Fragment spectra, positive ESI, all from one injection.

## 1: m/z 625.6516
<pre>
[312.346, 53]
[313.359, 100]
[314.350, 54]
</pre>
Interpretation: Best ion formula, uncertain: C40H83N2O2+. What was isolated is the M+2 isotope of that ion. Elutes at 2334 s.

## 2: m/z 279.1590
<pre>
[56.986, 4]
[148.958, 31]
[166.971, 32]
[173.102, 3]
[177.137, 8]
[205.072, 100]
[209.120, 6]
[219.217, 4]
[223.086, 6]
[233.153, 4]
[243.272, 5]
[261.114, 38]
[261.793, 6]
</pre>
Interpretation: The ion is C16H23O4+. A better scan would help confirm this. Some main peaks are unassigned, so the spectrum may be mixed. Elutes at 2364 s.

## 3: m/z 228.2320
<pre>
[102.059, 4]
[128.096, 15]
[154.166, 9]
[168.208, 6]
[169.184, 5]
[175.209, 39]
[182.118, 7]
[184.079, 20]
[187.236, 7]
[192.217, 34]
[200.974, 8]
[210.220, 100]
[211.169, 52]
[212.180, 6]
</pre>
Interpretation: Best ion formula, uncertain: C14H30NO+. A better scan would help confirm this. Some main peaks are unassigned, so the spectrum may be mixed. Elutes at 2391 s.

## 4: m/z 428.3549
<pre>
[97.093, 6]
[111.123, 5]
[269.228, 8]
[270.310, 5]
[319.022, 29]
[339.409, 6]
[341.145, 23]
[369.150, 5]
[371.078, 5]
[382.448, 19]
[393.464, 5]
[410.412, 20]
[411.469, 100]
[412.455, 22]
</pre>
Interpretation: The ion is C25H50NO2S+. A better scan would help confirm this. Some main peaks are unassigned, so the spectrum may be mixed. Elutes at 2345 s.

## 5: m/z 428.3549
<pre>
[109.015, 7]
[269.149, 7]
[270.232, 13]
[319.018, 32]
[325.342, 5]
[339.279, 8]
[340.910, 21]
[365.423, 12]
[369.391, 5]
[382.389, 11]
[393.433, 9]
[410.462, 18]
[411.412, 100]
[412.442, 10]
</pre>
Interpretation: The ion is C25H50NO2S+. A better scan would help confirm this. Some main peaks are unassigned, so the spectrum may be mixed. Elutes at 2405 s.

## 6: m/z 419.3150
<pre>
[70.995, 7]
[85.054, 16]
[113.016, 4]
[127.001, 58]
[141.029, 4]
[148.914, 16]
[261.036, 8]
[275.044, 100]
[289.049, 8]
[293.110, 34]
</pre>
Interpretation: Best ion formula, uncertain: C26H43O4+. A better scan would help confirm this. Some main peaks are unassigned, so the spectrum may be mixed. Elutes at 2375 s.

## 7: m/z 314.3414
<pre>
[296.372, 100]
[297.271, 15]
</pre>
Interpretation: Best ion formula, uncertain: C20H44NO+. Some main peaks are unassigned, so the spectrum may be mixed. Elutes at 2384 s.

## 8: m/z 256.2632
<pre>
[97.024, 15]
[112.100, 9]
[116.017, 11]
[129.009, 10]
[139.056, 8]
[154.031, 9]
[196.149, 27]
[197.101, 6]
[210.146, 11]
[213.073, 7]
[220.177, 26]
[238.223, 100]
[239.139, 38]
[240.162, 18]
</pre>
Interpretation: Best ion formula, uncertain: C16H34NO+. Some main peaks are unassigned, so the spectrum may be mixed. Elutes at 2399 s.

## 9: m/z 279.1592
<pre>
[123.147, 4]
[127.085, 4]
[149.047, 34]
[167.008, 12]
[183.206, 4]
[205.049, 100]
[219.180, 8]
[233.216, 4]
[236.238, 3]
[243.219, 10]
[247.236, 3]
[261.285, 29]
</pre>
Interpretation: The ion is C16H23O4+. A better scan would help confirm this. Some main peaks are unassigned, so the spectrum may be mixed. Elutes at 2298 s.

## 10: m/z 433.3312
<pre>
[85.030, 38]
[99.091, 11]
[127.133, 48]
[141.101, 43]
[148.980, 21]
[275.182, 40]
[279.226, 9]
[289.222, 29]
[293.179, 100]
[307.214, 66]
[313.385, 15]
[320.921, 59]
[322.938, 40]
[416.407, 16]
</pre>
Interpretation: Best ion formula, uncertain: C27H45O4+. A better scan would help confirm this. Some main peaks are unassigned, so the spectrum may be mixed. Elutes at 2400 s.

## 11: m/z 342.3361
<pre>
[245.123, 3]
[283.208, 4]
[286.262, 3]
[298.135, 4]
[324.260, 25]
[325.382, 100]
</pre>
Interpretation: Best ion formula, uncertain: C21H44NO2+. Some main peaks are unassigned, so the spectrum may be mixed. Elutes at 2393 s.

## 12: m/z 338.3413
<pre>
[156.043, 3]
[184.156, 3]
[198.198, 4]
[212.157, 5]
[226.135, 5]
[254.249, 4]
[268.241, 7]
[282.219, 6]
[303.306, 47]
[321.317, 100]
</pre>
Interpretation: The ion is C22H44NO+. A better scan would help confirm this. Elutes at 2371 s.

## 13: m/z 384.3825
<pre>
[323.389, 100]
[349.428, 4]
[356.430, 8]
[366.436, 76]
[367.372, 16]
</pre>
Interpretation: Best ion formula, uncertain: C24H50NO2+. A better scan would help confirm this. Some main peaks are unassigned, so the spectrum may be mixed. Elutes at 2381 s.

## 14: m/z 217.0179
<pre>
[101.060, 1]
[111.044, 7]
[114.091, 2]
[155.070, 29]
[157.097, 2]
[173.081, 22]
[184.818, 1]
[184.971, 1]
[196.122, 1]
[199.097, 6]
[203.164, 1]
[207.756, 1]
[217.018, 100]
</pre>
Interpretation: Fragments with one fitting formula: 111.044 C6H7O2+. Formula: undetermined. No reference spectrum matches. Elutes at 2386 s.

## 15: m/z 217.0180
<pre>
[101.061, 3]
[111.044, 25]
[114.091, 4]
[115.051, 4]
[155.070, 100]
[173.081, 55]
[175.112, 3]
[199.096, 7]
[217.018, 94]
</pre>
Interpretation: Fragments with one fitting formula: 111.044 C6H7O2+. Formula: undetermined. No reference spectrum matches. Elutes at 2327 s.

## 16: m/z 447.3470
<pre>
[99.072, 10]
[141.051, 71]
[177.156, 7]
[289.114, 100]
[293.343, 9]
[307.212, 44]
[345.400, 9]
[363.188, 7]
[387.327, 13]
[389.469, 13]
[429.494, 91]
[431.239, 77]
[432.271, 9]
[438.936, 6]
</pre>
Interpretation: Best ion formula, uncertain: C28H47O4+. A better scan would help confirm this. Some main peaks are unassigned, so the spectrum may be mixed. Elutes at 2347 s.

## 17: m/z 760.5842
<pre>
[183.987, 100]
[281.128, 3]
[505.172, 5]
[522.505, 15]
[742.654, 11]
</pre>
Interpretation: The ion is C42H83NO8P+. Elutes at 2299 s.

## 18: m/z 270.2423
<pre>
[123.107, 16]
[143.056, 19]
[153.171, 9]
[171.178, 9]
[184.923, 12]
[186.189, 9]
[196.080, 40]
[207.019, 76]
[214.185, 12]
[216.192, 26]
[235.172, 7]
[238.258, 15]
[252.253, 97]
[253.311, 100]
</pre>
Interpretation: Best ion formula, uncertain: C16H32NO2+. Some main peaks are unassigned, so the spectrum may be mixed. Elutes at 2276 s.

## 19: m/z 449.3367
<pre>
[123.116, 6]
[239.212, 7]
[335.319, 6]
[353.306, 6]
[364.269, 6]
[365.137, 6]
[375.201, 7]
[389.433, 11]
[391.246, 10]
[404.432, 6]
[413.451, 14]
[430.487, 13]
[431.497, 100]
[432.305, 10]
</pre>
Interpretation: Best ion formula, uncertain: C26H45N2O4+. Some main peaks are unassigned, so the spectrum may be mixed. Elutes at 2382 s.

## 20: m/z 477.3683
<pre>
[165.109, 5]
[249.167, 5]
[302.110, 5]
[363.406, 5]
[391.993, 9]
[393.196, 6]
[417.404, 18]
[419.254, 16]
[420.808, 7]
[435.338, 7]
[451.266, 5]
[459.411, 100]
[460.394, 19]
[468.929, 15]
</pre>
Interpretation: Best ion formula, uncertain: C28H49N2O4+. A better scan would help confirm this. Some main peaks are unassigned, so the spectrum may be mixed. Elutes at 2359 s.

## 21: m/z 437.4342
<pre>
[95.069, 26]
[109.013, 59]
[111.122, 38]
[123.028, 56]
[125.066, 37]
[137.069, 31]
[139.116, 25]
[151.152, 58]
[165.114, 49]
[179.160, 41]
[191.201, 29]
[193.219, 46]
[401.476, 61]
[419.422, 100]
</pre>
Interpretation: Best ion formula, uncertain: C29H57O2+. A better scan would help confirm this. Some main peaks are unassigned, so the spectrum may be mixed. Elutes at 2336 s.

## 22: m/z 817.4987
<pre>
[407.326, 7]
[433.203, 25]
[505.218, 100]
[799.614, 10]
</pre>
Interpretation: Best ion formula, uncertain: C44H75NaO10P+. Elutes at 2406 s.

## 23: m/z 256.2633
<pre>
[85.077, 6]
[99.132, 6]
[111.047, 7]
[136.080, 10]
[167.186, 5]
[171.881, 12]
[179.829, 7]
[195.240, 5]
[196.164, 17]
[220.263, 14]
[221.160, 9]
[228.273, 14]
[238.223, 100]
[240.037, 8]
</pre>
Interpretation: Best ion formula, uncertain: C16H34NO+. Some main peaks are unassigned, so the spectrum may be mixed. Elutes at 2302 s.

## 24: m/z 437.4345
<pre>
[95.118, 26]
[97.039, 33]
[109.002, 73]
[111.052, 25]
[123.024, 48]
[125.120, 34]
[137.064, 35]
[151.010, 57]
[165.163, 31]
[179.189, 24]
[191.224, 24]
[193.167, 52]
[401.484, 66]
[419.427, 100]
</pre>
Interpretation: Best ion formula, uncertain: C29H57O2+. Some main peaks are unassigned, so the spectrum may be mixed. Elutes at 2395 s.

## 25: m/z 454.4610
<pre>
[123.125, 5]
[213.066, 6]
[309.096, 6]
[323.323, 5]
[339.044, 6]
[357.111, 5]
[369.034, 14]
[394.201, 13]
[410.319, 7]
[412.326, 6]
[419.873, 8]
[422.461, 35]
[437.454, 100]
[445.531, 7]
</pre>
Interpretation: Best ion formula, uncertain: C29H60NO2+. A better scan would help confirm this. Some main peaks are unassigned, so the spectrum may be mixed. Elutes at 2281 s.

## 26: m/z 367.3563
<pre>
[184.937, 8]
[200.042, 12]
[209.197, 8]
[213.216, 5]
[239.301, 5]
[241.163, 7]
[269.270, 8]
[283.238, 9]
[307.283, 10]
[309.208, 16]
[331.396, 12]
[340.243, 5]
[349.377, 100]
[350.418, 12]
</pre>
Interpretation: Best ion formula, uncertain: C24H47O2+. Some main peaks are unassigned, so the spectrum may be mixed. Elutes at 2390 s.

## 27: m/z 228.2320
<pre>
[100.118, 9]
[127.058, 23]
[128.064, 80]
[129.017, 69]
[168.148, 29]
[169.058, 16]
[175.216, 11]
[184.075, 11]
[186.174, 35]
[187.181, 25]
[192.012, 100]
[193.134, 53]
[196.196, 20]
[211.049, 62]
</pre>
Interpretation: Best ion formula, uncertain: C14H30NO+. A better scan would help confirm this. Some main peaks are unassigned, so the spectrum may be mixed. Elutes at 2300 s.

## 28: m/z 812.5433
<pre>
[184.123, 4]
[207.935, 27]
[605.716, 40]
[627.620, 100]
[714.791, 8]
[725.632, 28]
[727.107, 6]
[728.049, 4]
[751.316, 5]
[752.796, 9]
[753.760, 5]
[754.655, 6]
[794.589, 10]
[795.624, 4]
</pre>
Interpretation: Best ion formula, uncertain: C44H79NO10P+. A better scan would help confirm this. Some main peaks are unassigned, so the spectrum may be mixed. Elutes at 2397 s.

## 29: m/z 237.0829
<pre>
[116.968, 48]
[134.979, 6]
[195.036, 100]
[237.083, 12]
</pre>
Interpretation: Likely calcium adduct ion: CaC8H21O3S+. Elutes at 2368 s.

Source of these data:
Sample origin: Homo sapiens
MS platform: LTQ Orbitrap Velos
This injection: treatment: mock infection; method: lipidomics, positive mode; time: 0 hours; material: Calu-3 2B4 cells
Project: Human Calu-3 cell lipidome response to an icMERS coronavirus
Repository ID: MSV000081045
